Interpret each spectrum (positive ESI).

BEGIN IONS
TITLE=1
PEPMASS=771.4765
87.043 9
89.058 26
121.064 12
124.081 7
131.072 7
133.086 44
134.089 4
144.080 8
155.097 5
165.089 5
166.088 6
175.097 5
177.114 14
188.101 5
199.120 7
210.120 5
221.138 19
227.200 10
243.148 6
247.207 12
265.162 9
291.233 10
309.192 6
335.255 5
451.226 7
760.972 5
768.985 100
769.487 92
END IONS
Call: Small ions: 89.058 C4H9O2+, 87.043 C4H7O2+. tR 6.2 min.

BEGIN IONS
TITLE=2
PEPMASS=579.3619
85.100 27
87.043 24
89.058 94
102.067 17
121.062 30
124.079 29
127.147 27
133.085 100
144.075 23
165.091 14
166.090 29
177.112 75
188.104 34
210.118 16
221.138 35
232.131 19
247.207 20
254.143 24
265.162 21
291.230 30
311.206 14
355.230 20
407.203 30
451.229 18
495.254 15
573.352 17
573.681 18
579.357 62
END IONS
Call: Small ions: 127.147 C9H19+, 89.058 C4H9O2+, 87.043 C4H7O2+, 85.100 C6H13+. tR 6.2 min.

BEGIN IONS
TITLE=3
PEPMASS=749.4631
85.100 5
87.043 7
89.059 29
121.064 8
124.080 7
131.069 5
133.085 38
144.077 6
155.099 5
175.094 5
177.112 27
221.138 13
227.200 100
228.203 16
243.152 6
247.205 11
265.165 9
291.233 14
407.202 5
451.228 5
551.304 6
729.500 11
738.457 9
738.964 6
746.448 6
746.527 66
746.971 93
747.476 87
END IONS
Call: Best ion formula, uncertain: C36H70NaO14+. Another ion of the same compound would help confirm this. tR 6.2 min.

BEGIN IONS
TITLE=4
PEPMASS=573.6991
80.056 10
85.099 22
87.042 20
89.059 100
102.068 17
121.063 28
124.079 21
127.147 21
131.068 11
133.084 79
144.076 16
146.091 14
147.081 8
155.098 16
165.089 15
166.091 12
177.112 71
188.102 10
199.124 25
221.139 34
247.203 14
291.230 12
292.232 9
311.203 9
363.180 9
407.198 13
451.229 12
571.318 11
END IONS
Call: Small ions: 127.147 C9H19+, 89.059 C4H9O2+, 85.099 C6H13+. tR 6.2 min.

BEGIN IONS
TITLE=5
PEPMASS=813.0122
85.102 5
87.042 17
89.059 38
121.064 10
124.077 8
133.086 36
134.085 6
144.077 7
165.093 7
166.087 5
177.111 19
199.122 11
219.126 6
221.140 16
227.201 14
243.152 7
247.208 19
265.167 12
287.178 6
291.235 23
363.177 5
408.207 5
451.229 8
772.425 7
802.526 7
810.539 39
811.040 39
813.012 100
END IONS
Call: Small ions: 89.059 C4H9O2+, 85.102 C6H13+. tR 6.2 min.

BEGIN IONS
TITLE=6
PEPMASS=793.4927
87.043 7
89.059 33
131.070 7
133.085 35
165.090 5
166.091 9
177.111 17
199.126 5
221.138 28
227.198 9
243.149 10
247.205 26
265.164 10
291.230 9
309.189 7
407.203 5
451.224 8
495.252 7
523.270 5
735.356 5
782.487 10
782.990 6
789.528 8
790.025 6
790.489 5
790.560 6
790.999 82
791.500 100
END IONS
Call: Small ions: 89.059 C4H9O2+, 87.043 C4H7O2+. tR 6.2 min.

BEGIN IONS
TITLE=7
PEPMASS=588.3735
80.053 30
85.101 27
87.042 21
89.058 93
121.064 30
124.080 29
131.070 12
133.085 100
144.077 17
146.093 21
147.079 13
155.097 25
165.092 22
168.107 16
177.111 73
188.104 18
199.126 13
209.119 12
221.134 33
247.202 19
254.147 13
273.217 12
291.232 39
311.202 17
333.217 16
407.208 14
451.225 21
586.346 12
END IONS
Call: Small ions: 89.058 C4H9O2+, 87.042 C4H7O2+, 85.101 C6H13+. tR 6.2 min.

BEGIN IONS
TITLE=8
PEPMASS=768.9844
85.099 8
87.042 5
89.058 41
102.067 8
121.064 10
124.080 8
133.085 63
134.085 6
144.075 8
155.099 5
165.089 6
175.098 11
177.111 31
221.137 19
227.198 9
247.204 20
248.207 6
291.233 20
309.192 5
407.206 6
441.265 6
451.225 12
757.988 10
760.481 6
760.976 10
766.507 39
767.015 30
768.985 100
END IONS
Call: Small ions: 144.075 C5H10N3O2+, 89.058 C4H9O2+. tR 6.2 min.

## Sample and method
Source: Homo sapiens
MS platform: maXis
Study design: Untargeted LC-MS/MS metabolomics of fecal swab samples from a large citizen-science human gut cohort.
Clinical group: unhealthy (not otherwise specified)
Extract: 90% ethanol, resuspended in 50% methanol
Material: feces
Dataset: AmericanGut3K dataset
Accession: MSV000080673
